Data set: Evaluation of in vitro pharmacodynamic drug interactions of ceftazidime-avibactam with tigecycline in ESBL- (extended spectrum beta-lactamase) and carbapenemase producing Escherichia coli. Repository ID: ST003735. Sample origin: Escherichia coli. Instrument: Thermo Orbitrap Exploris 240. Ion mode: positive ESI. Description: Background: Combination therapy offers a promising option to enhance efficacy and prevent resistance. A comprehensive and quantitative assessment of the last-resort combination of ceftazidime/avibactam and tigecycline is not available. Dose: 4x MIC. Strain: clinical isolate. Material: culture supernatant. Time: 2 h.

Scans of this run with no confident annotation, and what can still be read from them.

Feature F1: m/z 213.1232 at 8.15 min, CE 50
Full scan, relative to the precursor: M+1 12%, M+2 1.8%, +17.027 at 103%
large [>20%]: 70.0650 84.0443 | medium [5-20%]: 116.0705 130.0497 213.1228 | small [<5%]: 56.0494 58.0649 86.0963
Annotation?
Tentatively Pro-Pro, O=C(O)C1CCCN1C(=O)C1CCCN1 or a related isomer (C10H16N2O3, [M+H]+). Class: Carboxylic acids and derivatives.
Structure candidates for C10H16N2O3 [M+H]+, most likely first: 0.67 Pro-Pro, O=C(O)C1CCCN1C(=O)C1CCCN1 | 0.33 not listed
Peak formulas, by exact mass: 56.0494 C3H6N+ | 70.0650 C4H8N+ | 84.0443 C4H6NO+ | 116.0705 C5H10NO2+ (loss of C5H7NO) | 130.0497 C5H8NO3+ (loss of C5H9N) | 213.1228 C10H17N2O3+ precursor

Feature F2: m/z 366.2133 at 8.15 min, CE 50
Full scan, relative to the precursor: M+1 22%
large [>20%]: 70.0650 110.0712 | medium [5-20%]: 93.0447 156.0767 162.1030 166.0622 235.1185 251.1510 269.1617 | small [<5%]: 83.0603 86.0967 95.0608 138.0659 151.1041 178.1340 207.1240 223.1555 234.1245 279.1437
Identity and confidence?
Tentatively CCC(C)C(NC(=O)C(Cc1cnc[nH]1)NC(=O)C1CCCN1)C(=O)O or a related isomer (C17H27N5O4, [M+H]+). Class: Carboxylic acids and derivatives.
Structure candidates for C17H27N5O4 [M+H]+, most likely first: 0.29 CC(C)CC(NC(=O)C(Cc1cnc[nH]1)NC(=O)C1CCCN1)C(=O)O | 0.14 CCC(C)C(NC(=O)C(Cc1cnc[nH]1)NC(=O)C1CCCN1)C(=O)O | 0.57 not listed
Peak formulas, by exact mass: 70.0650 C4H8N+ | 83.0603 C4H7N2+ | 86.0967 C5H12N+ | 93.0447 C5H5N2+ | 110.0712 C5H8N3+ | 156.0767 C6H10N3O2+ | 162.1030 C9H12N3+ | 166.0622 C9H10O3+• | 223.1555 C11H19N4O+ | 235.1185 C11H15N4O2+ | 251.1510 C12H19N4O2+

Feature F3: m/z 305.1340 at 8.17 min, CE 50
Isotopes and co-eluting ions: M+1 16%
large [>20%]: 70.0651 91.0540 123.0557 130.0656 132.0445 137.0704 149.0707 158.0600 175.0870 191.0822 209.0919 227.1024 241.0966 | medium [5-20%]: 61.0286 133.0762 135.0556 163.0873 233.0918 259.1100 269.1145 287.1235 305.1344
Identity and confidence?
[M+H]+ of C12H20N2O7; probably Deoxyfructosazine, OCC(O)C(O)Cc1cnc(C(O)C(O)C(O)CO)cn1 or a near isomer. Class: Diazines.
Structure candidates for C12H20N2O7 [M+H]+, most likely first: 0.30 Deoxyfructosazine, OCC(O)C(O)Cc1cnc(C(O)C(O)C(O)CO)cn1 | 0.11 OCC(O)C(O)Cc1cncc(C(O)C(O)C(O)CO)n1 | 0.59 not listed
Peak formulas, by exact mass: 61.0286 C2H5O2+ | 70.0651 C4H8N+ | 91.0540 C7H7+ | 123.0557 C6H7N2O+ | 130.0656 C9H8N+ | 132.0445 C8H6NO+ | 133.0762 C8H9N2+ | 135.0556 C7H7N2O+ | 137.0704 C7H9N2O+ | 149.0707 C8H9N2O+ | 158.0600 C10H8NO+ | 163.0873 C9H11N2O+ | 175.0870 C10H11N2O+ | 191.0822 C10H11N2O2+ | 209.0919 C10H13N2O3+ (loss of C2H8O4) | 227.1024 C10H15N2O4+ (loss of C2H6O3) | 233.0918 C12H13N2O3+ (loss of H8O4) | 287.1235 C12H19N2O6+ (loss of H2O) | 305.1344 C12H21N2O7+ precursor

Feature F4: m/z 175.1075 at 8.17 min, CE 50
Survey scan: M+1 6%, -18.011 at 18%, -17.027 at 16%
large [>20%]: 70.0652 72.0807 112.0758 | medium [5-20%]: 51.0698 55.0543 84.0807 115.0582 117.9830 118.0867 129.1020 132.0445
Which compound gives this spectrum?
Tentatively Gly-Val, CC(C)C(NC(=O)CN)C(=O)O or a related isomer (C7H14N2O3, [M+H]+). Class: Carboxylic acids and derivatives.
Structure candidates for C7H14N2O3 [M+H]+, most likely first: 0.55 Gly-Val, CC(C)C(NC(=O)CN)C(=O)O | 0.04 Glycylnorvaline, CCCC(NC(=O)CN)C(=O)O | 0.41 not listed
Peak formulas, by exact mass: 55.0543 C4H7+ | 70.0652 C4H8N+ | 72.0807 C4H10N+ | 84.0807 C5H10N+ (loss of C2H5NO3) | 112.0758 C6H10NO+ (loss of CH5NO2) | 118.0867 C5H12NO2+ (loss of C2H3NO) | 129.1020 C6H13N2O+ (loss of CH2O2)

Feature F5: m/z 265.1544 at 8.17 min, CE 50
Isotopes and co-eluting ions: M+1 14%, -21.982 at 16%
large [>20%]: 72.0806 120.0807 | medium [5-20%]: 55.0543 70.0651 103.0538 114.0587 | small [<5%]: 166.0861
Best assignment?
[M+H]+ of C14H20N2O3; probably Valylphenylalanine, CC(C)C(N)C(=O)NC(Cc1ccccc1)C(=O)O or a near isomer. Class: Carboxylic acids and derivatives.
Structure candidates for C14H20N2O3 [M+H]+, most likely first: 0.37 Valylphenylalanine, CC(C)C(N)C(=O)NC(Cc1ccccc1)C(=O)O | 0.63 not listed
Peak formulas, by exact mass: 55.0543 C4H7+ | 70.0651 C4H8N+ | 72.0806 C4H10N+ | 103.0538 C8H7+ | 120.0807 C8H10N+ | 166.0861 C9H12NO2+ (loss of C5H9NO)

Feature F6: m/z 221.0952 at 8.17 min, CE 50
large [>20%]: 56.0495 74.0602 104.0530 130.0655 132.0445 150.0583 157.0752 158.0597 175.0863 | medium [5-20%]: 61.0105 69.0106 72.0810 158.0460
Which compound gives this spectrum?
Ion formula probably C8H17N2O3S+.

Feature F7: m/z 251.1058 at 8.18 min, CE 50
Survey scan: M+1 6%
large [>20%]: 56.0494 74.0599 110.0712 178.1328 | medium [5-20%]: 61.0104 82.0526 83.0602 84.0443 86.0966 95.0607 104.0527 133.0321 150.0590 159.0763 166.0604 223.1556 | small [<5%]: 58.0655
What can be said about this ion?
[M+H]+ of C9H18N2O4S; probably Thr-Met, CSCCC(NC(=O)C(N)C(C)O)C(=O)O or a near isomer.

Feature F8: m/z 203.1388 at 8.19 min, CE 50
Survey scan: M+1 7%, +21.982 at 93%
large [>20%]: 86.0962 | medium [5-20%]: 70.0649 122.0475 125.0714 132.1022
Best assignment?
Ion C9H19N2O3+, likely [M+H]+ of C9H18N2O3; structure open. Class: Carboxylic acids and derivatives.
Structure candidates for C9H18N2O3 [M+H]+, most likely first: 0.29 Ala-Ile, CCC(C)C(NC(=O)C(C)N)C(=O)O | 0.04 Ala-Leu, CC(C)CC(NC(=O)C(C)N)C(=O)O | 0.67 not listed
Peak formulas, by exact mass: 70.0649 C4H8N+ | 86.0962 C5H12N+ | 125.0714 C6H9N2O+ (loss of C3H10O2) | 132.1022 C6H14NO2+ (loss of C3H5NO)

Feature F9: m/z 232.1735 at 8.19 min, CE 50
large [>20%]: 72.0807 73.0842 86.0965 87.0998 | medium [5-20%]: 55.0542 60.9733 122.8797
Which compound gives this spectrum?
Tentatively ValylIsoleucine, CCC(C)C(NC(=O)C(N)C(C)C)C(=O)O or a related isomer (C11H22N2O3, [M+H]+). Class: Carboxylic acids and derivatives. What was isolated is the M+1 isotope of that ion.

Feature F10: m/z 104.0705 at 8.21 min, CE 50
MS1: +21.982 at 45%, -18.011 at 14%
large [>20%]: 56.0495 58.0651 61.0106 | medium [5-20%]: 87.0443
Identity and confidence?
Ion C4H10NO2+, likely [M+H]+ of C4H9NO2; structure open.
Structure candidates for C4H9NO2 [M+H]+, most likely first: 0.11 (3-aminooxetan-3-yl)methanol, NC1(CO)COC1 | 0.89 not listed
Peak formulas, by exact mass: 56.0495 C3H6N+ (loss of CH4O2) | 58.0651 C3H8N+ (loss of CH2O2) | 87.0443 C4H7O2+ (loss of NH3)

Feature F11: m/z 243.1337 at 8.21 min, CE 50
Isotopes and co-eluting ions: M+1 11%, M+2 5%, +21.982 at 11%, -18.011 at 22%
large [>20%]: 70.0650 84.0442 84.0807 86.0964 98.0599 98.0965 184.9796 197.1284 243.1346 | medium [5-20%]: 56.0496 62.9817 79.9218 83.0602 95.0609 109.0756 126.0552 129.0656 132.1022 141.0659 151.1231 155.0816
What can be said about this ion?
Ion C11H19N2O4+, likely [M+H]+ of C11H18N2O4; structure open. Class: Carboxylic acids and derivatives.
Peak formulas, by exact mass: 56.0496 C3H6N+ | 70.0650 C4H8N+ | 83.0602 C4H7N2+ | 84.0442 C4H6NO+ | 84.0807 C5H10N+ | 86.0964 C5H12N+ | 95.0609 C5H7N2+ | 98.0599 C5H8NO+ | 98.0965 C6H12N+ | 109.0756 C6H9N2+ | 126.0552 C6H8NO2+ | 129.0656 C5H9N2O2+ | 132.1022 C6H14NO2+ | 141.0659 C6H9N2O2+ | 151.1231 C9H15N2+ (loss of C2H4O4) | 155.0816 C7H11N2O2+ (loss of C4H8O2) | 197.1284 C10H17N2O2+ (loss of CH2O2) | 243.1346 C11H19N2O4+ precursor

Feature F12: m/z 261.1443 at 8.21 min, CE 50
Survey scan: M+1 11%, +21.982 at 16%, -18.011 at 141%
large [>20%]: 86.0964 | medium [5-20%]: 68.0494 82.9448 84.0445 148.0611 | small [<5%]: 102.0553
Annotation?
[M+H]+ of C11H20N2O5; probably Leu-Glu, CC(C)CC(N)C(=O)NC(CCC(=O)O)C(=O)O or a near isomer. Class: Carboxylic acids and derivatives.
Structure candidates for C11H20N2O5 [M+H]+, most likely first: 0.87 Leu-Glu, CC(C)CC(N)C(=O)NC(CCC(=O)O)C(=O)O | 0.13 not listed
Peak formulas, by exact mass: 68.0494 C4H6N+ | 84.0445 C4H6NO+ | 86.0964 C5H12N+ | 102.0553 C4H8NO2+ | 148.0611 C5H10NO4+

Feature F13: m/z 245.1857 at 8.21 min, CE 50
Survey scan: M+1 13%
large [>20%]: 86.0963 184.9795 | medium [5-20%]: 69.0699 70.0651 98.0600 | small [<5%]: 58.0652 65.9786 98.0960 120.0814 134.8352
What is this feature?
Tentatively H-Leu-Ile-OH, CCC(C)C(NC(=O)C(N)CC(C)C)C(=O)O or a related isomer (C12H24N2O3, [M+H]+). Class: Carboxylic acids and derivatives.
Peak formulas, by exact mass: 58.0652 C3H8N+ | 69.0699 C5H9+ | 70.0651 C4H8N+ | 86.0963 C5H12N+ | 98.0600 C5H8NO+

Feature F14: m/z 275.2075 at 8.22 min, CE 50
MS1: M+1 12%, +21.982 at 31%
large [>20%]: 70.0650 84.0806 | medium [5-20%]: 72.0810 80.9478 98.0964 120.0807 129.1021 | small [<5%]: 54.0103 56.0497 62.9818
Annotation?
Ion C12H27N4O3+, likely [M+H]+ of C12H26N4O3; structure open. Class: Carboxylic acids and derivatives.
Peak formulas, by exact mass: 56.0497 C3H6N+ | 70.0650 C4H8N+ | 72.0810 C4H10N+ | 84.0806 C5H10N+ | 98.0964 C6H12N+ | 120.0807 C8H10N+ | 129.1021 C6H13N2O+

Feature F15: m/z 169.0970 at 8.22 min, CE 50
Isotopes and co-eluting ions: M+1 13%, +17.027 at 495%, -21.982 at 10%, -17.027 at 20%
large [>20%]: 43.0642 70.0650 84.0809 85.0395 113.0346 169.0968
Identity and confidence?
Ion C8H13N2O2+, likely [M+H]+ of C8H12N2O2; structure open.
Peak formulas, by exact mass: 70.0650 C4H8N+ (loss of C4H5NO2) | 84.0809 C5H10N+ (loss of C3H3NO2) | 85.0395 C3H5N2O+ (loss of C5H8O) | 113.0346 C4H5N2O2+ (loss of C4H8) | 169.0968 C8H13N2O2+ precursor
